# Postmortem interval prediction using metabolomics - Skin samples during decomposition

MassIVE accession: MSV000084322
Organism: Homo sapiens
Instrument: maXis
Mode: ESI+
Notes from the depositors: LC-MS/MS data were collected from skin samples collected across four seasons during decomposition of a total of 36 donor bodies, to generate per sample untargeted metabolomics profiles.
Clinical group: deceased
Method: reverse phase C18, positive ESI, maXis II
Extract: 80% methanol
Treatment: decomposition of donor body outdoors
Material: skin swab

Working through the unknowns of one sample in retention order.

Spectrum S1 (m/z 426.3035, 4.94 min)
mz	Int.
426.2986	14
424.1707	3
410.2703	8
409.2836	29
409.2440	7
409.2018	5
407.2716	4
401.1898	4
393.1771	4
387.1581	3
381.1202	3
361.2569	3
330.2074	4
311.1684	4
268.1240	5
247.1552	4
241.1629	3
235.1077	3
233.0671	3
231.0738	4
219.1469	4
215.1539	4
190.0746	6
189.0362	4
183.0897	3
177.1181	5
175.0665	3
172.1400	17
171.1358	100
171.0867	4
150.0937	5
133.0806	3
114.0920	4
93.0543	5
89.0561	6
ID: The ion is C20H44NO8+. This scan alone may not settle the call. Much of the strong signal is not assigned to this ion.

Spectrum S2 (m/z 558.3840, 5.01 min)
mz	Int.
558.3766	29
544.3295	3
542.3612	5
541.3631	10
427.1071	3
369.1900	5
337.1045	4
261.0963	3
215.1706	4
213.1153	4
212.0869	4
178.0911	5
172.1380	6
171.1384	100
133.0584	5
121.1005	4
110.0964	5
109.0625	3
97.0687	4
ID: Ion formula probably C26H56NO11+. This ion alone may not settle the call. Confidence 0.86.
Peaks: 541.3631 = C26H53O11+ (NH3 lost); 171.1384 = C10H19O2+

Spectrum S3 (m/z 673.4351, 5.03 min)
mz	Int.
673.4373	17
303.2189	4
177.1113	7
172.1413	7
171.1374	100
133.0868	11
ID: Tentatively CCCCCCCC(=O)OCCOCCOCCOCCOCCOCCOCCOCCOCCOCCOCCOCCO (C32H64O14, [M+H]+). Confidence 0.69.
Peaks: 673.4373 = precursor; 177.1113 = C8H17O4+; 171.1374 = C10H19O2+; 133.0868 = C6H13O3+
Ranked candidates for C32H64O14 [M+H]+: CCCCCCCC(=O)OCCOCCOCCOCCOCCOCCOCCOCCOCCOCCOCCOCCO 69%; CCCCC(CC)C(=O)OCCOCCOCCOCCOCCOCCOCCOCCOCCOCCOCCOCCO 8%; not listed 23%

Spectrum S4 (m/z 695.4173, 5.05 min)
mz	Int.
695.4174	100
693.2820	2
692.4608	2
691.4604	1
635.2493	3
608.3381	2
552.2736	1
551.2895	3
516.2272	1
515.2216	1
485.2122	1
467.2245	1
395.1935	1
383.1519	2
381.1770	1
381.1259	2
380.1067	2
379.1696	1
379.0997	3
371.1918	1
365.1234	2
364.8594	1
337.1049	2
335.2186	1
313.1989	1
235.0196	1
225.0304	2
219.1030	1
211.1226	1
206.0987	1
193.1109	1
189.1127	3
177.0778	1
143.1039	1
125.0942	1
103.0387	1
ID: Tentatively CCCCCCCC(=O)OCCOCCOCCOCCOCCOCCOCCOCCOCCOCCOCCOCCO (C32H64O14, [M+Na]+). This ion alone may not settle the call. Confidence 0.63.
Peaks: 695.4174 = precursor; 395.1935 = C17H31O10+; 371.1918 = C15H31O10+; 219.1030 = C13H15O3+; 189.1127 = C9H17O4+; 177.0778 = C7H13O5+; 125.0942 = C6H14NaO+; 103.0387 = C4H7O3+

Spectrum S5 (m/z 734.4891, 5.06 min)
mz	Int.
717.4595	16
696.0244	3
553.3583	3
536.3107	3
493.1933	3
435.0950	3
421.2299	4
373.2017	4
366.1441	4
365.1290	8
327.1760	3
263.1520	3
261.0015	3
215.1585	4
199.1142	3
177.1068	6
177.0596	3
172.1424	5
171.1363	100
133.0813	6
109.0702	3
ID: Tentatively CCCCCCCC(=O)OCCOCCOCCOCCOCCOCCOCCOCCOCCOCCOCCOCCOCCO (C34H68O15, [M+NH4]+). This scan alone may not settle the call. Confidence 0.68.
Peaks: 717.4595 = C34H69O15+ (NH3 lost); 171.1363 = C10H19O2+
Ranked candidates for C34H68O15 [M+NH4]+: CCCCCCCC(=O)OCCOCCOCCOCCOCCOCCOCCOCCOCCOCCOCCOCCOCCO 68%; CCCCC(CC)C(=O)OCCOCCOCCOCCOCCOCCOCCOCCOCCOCCOCCOCCOCCO 3%; not listed 29%

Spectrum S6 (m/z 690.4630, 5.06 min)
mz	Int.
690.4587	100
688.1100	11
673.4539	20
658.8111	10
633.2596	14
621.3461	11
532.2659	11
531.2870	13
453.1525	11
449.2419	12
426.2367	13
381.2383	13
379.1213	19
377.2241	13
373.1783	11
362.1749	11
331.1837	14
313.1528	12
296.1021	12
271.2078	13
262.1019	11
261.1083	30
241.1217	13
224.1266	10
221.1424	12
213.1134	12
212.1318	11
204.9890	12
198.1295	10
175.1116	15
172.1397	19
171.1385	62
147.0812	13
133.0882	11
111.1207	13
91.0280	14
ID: The ion is C32H68NO14+. This scan alone may not settle the call. Confidence 0.90.
Peaks: 690.4587 = precursor; 377.2241 = C29H29+; 271.2078 = C19H27O+; 241.1217 = C16H17O2+; 224.1266 = C12H18NO3+; 213.1134 = C11H17O4+; 198.1295 = C14H16N+; 175.1116 = C12H15O+; 171.1385 = C10H19O2+; 147.0812 = C10H11O+

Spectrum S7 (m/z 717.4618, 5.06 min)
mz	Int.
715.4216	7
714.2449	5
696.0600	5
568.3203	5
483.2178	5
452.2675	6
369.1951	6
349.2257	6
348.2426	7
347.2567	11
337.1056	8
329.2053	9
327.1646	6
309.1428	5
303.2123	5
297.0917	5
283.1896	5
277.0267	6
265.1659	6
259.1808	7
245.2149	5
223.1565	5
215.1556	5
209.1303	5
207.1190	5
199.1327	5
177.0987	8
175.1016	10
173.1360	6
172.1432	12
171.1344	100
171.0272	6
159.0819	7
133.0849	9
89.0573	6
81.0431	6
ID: Ion formula probably C34H69O15+. This scan alone may not settle the call. Much of the strong signal is not assigned to this ion.

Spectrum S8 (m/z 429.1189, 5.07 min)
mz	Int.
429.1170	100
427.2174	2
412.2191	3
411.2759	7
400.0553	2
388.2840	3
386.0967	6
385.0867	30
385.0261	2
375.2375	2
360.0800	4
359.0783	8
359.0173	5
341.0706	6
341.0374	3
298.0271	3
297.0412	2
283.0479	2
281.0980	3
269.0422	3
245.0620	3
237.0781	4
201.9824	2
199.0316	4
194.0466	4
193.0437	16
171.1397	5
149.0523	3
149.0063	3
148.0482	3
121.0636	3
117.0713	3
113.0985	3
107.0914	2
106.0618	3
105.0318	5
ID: Ion formula probably C22H21O9+. This scan alone may not settle the call.

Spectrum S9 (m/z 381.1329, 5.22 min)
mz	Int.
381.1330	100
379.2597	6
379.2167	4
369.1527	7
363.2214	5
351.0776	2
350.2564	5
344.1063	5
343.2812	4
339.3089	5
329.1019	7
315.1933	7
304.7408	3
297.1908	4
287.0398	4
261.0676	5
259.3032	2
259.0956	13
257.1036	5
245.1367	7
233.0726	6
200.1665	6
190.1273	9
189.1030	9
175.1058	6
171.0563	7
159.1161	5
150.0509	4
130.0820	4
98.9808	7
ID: Ion formula probably C20H22NaO6+. This ion alone may not settle the call.

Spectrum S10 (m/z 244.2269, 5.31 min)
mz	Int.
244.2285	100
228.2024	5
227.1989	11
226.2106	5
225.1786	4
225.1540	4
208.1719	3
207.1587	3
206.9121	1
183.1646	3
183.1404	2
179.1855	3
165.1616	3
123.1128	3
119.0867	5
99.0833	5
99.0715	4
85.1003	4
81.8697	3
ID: Ion formula probably C14H30NO2+.

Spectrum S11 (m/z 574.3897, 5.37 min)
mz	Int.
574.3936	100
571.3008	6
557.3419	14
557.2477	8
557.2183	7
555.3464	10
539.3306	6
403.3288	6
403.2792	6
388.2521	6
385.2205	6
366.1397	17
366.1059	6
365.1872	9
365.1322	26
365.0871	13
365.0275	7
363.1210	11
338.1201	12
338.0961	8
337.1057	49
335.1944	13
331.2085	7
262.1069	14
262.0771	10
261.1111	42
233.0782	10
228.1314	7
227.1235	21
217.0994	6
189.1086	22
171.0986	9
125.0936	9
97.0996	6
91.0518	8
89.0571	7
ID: By mass alone: 97.0996 C7H13+.

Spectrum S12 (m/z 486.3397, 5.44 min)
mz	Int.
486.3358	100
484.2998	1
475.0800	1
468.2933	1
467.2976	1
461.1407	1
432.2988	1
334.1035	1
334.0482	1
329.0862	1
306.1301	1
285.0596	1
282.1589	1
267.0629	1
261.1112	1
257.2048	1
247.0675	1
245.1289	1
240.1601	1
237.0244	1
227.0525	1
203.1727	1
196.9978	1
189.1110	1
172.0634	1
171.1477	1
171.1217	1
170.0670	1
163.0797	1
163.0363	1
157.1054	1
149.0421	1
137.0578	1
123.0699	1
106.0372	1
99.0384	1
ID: The ion is C24H49NNaO7+. This ion alone may not settle the call.

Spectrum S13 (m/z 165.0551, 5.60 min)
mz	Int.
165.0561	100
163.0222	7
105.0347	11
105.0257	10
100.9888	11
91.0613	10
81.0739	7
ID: Ion formula probably C9H9O3+. This scan alone may not settle the call.

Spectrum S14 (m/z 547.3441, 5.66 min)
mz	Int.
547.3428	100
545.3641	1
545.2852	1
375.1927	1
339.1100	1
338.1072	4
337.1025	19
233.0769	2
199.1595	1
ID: The ion is C26H52NaO10+. This ion alone may not settle the call.

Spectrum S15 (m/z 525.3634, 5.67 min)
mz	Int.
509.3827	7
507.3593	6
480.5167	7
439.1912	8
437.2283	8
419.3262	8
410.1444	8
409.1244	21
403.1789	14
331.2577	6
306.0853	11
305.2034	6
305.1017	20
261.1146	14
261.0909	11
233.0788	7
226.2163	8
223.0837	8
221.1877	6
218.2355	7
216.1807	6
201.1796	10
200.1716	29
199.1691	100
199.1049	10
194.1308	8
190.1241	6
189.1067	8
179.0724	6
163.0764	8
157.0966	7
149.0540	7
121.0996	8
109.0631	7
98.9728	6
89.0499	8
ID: C26H53O10+; most likely C26H52O10 as [M+H]+. No structure assigned. Likely class: Fatty Acyls. This scan alone may not settle the call. Confidence 0.91.
Peaks: 261.1146 = C15H17O4+; 233.0788 = C13H13O4+; 223.0837 = C8H15O7+; 221.1877 = C15H25O+; 199.1691 = C12H23O2+; 179.0724 = C10H11O3+; 163.0764 = C10H11O2+; 121.0996 = C9H13+; 109.0631 = C7H9O+
Ranked candidates for C26H52O10 [M+H]+: CCCCCCCCCC(=O)OCCOCCOCCOCCOCCOCCOCCOCCO 42%; not listed 58%

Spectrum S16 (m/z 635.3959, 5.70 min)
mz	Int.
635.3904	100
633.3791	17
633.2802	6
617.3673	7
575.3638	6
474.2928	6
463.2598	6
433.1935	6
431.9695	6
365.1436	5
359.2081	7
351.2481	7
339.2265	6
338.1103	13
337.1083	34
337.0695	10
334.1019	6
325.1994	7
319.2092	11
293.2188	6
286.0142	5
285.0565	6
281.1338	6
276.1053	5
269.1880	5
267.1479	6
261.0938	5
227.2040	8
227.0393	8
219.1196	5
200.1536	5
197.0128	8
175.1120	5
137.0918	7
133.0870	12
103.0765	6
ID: Ion formula probably C30H60NaO12+. This ion alone may not settle the call.
